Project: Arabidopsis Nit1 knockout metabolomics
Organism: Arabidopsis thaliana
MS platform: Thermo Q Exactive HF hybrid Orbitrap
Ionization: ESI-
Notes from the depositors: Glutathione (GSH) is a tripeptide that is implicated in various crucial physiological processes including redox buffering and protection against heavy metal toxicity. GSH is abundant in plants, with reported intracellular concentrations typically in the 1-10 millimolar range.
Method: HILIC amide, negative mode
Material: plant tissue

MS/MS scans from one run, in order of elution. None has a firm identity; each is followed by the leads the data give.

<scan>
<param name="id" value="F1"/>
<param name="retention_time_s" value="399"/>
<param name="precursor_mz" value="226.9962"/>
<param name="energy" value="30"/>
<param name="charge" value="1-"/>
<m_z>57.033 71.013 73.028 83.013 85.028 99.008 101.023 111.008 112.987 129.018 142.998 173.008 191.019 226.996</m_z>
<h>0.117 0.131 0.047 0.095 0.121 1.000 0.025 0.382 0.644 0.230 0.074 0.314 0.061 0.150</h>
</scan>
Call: Fragment formulas: 173.008 C6H5O6-, 129.018 C5H5O4-, 112.987 C4HO4-, 111.008 C5H3O3-, 99.008 C4H3O3-, 71.013 C3H3O2-. Likely formula C6H9ClO7 ([M-H]-, ion C6H8ClO7-).
Candidates, with the chance of each: O=C1OC(C(O)CO)C2(O)OC12O as [M+Cl]-, p=0.08; 5-[(1S)-1,2-dihydroxyethyl]-4-hydroperoxyoxolane-2,3-dione, O=C1OC(C(O)CO)C(OO)C1=O as [M+Cl]-, p=0.07; 5-[(1S)-1,2-dihydroxyethyl]-3,3-dihydroxyoxolane-2,4-dione, O=C1OC(C(O)CO)C(=O)C1(O)O as [M+Cl]-, p=0.06; O=C(O)C(O)C(O)C(Cl)C(O)C(=O)O as [M-H]- (in silico), p=0.04; not listed, p=0.75

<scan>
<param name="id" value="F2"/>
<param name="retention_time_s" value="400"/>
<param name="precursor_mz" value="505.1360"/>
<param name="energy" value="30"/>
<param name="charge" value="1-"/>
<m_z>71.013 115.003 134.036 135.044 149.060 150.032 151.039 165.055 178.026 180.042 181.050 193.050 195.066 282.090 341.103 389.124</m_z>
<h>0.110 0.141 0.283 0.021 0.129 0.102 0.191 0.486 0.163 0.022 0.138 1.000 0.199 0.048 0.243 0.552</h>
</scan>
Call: Assigned ions: 389.124 C20H21O8-, 193.050 C10H9O4-. [M-H]- of C24H26O12; best candidate, uncertain: Feruloylmalate(4-O-8)Coniferyl alcohol-2, COc1cc(C(O)C(CO)Oc2ccc(C=CC(=O)OC(CC(=O)O)C(=O)O)cc2OC)ccc1O.
Candidates for C24H26O12 [M-H]-, with the chance of each: Feruloylmalate(4-O-8)Coniferyl alcohol-2, COc1cc(C(O)C(CO)Oc2ccc(C=CC(=O)OC(CC(=O)O)C(=O)O)cc2OC)ccc1O, p=0.65; not listed, p=0.35

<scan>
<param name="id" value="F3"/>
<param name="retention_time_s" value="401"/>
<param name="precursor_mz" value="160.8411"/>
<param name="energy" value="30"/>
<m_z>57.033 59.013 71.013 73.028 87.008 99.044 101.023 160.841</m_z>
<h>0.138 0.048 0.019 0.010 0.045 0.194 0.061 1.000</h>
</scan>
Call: No annotation.

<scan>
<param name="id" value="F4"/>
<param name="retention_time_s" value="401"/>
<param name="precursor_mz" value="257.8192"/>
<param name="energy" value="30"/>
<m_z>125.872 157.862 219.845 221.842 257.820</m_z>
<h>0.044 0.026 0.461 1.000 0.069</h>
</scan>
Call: Likely inorganic or metal-containing ion. A better scan would help confirm this.

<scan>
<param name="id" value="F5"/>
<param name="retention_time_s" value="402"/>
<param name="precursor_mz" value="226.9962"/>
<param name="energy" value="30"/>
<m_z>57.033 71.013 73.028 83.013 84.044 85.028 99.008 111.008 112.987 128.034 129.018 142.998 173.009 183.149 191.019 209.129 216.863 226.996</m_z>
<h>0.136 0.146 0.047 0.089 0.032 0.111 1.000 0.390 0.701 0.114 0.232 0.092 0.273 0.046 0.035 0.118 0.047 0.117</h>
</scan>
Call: Assigned ions: 112.987 C4HO4-, 99.008 C4H3O3-. Likely formula C6H9ClO7 ([M-H]-, ion C6H8ClO7-).
Candidates, with the chance of each: O=C1OC(C(O)CO)C2(O)OC12O as [M+Cl]-, p=0.08; 5-[(1S)-1,2-dihydroxyethyl]-4-hydroperoxyoxolane-2,3-dione, O=C1OC(C(O)CO)C(OO)C1=O as [M+Cl]-, p=0.07; 5-[(1S)-1,2-dihydroxyethyl]-3,3-dihydroxyoxolane-2,4-dione, O=C1OC(C(O)CO)C(=O)C1(O)O as [M+Cl]-, p=0.06; O=C(O)C(O)C(O)C(Cl)C(O)C(=O)O as [M-H]- (in silico), p=0.04; not listed, p=0.75

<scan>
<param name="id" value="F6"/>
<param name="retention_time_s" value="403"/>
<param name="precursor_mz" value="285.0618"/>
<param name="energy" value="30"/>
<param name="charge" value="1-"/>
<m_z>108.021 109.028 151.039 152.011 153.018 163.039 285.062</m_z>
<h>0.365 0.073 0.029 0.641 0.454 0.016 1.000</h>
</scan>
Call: Precursor loses C5H8O4 to 153.018, C6H8O6 to 109.028. Fragment formulas: 153.018 C7H5O4-, 151.039 C8H7O3-, 109.028 C6H5O2-. [M-H]- of C12H14O8; a weak lead is O=C(O)c1cc(OC2OCC(O)C(O)C2O)ccc1O or something close to it. Class: Organooxygen compounds.
Candidates for C12H14O8 [M-H]-, with the chance of each: O=C(O)c1cc(OC2OCC(O)C(O)C2O)ccc1O, p=0.41; 2,3-dihydroxybenzoic acid, O=C(O)c1cccc(OC2OCC(O)C(O)C2O)c1O, p=0.04; not listed, p=0.55

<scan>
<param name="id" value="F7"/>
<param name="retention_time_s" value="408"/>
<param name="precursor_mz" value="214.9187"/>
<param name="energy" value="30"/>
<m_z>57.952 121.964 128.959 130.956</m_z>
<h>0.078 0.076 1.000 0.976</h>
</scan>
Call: Likely inorganic or metal-containing ion.

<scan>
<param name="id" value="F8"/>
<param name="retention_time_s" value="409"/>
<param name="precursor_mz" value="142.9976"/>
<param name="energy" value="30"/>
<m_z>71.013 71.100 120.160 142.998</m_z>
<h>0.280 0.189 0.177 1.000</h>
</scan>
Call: Tentative composition C5H3O5-.

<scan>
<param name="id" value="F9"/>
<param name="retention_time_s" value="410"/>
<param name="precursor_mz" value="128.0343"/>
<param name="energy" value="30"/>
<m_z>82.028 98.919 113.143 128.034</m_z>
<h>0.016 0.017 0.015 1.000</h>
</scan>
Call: Precursor loses CH2O2 to 82.028. Tentative composition C5H6NO3-.

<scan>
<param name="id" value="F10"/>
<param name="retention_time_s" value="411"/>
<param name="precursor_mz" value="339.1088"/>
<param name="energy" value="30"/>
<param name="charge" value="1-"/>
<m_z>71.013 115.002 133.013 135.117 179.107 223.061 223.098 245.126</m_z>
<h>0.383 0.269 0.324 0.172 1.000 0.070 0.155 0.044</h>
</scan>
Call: Assigned ions: 179.107 C11H15O2-, 133.013 C4H5O5-, 115.002 C4H3O4-, 71.013 C3H3O2-. Likely formula C16H20O8 ([M-H]-, ion C16H19O8-).

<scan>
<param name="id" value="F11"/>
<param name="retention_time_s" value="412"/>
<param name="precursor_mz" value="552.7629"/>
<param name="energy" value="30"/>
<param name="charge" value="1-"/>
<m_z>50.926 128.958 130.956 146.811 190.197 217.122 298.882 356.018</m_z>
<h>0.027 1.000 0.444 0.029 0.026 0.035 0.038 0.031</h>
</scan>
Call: Likely inorganic or metal-containing ion.

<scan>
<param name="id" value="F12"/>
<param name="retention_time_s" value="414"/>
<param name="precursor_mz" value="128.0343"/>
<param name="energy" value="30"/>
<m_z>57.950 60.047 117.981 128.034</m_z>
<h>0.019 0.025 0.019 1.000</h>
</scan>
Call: Tentative composition C5H6NO3-.

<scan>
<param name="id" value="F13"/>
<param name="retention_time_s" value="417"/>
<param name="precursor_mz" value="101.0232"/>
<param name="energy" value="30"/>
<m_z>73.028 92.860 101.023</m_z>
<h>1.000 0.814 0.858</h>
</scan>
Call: Precursor loses CO to 73.028. Tentative composition C4H5O3-. A better scan would help confirm this.

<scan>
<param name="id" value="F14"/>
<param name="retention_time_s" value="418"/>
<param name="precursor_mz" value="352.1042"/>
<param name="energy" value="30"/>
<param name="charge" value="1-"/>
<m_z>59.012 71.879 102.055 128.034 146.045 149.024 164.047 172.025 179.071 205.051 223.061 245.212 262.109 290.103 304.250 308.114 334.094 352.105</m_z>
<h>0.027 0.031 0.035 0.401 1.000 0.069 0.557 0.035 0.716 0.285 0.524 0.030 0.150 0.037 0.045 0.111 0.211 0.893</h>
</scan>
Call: Precursor loses CO2 to 308.114, C5H7NO3 to 223.061. Tentative formulas, best first: C16H18NO8- (score 0.62, explains 86%). Top candidate: [M-H]- of C16H19NO8. Under C16H18NO8-: fragments: 308.114 C15H18NO6-, 262.109 C14H16NO4-, 179.071 C10H11O3-, 149.024 C8H5O3-, 146.045 C5H8NO4-, 128.034 C5H6NO3-.

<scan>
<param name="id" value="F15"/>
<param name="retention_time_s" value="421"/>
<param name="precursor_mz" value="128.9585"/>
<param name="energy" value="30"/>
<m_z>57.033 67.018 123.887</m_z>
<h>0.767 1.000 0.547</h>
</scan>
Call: Tentative composition C3HN2S2-. Some main peaks are unassigned, so the spectrum may be mixed.

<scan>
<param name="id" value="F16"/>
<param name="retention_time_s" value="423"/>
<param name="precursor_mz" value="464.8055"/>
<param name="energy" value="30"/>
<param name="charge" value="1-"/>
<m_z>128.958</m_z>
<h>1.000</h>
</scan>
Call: Likely inorganic or metal-containing ion.

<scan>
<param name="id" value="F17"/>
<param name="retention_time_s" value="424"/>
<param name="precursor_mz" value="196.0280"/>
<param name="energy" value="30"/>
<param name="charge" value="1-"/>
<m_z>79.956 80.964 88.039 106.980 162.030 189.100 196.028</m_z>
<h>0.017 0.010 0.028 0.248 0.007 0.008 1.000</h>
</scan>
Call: Assigned ions: 106.980 C2H3O3S-, 88.039 C3H6NO2-. Likely formula C5H11NO5S ([M-H]-, ion C5H10NO5S-).
Candidates for C5H11NO5S [M-H]-, with the chance of each: CN(CCS(=O)(=O)O)CC(=O)O (in silico), p=0.14; Tauropine, CC(NCCS(=O)(=O)O)C(=O)O, p=0.13; not listed, p=0.73

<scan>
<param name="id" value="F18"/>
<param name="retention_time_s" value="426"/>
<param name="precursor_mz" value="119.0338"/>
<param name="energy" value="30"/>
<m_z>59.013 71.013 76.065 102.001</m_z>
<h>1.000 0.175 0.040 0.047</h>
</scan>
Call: Precursor loses C2H4O2 to 59.013. Assigned ions: 71.013 C3H3O2-, 59.013 C2H3O2-. Tentative composition C4H7O4-.

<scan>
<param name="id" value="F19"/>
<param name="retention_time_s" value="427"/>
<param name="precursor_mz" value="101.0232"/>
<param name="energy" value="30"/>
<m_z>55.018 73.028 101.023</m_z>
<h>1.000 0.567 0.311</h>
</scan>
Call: Precursor loses CO to 73.028, CH2O2 to 55.018. The ion is C4H5O3-. A better scan would help confirm this.
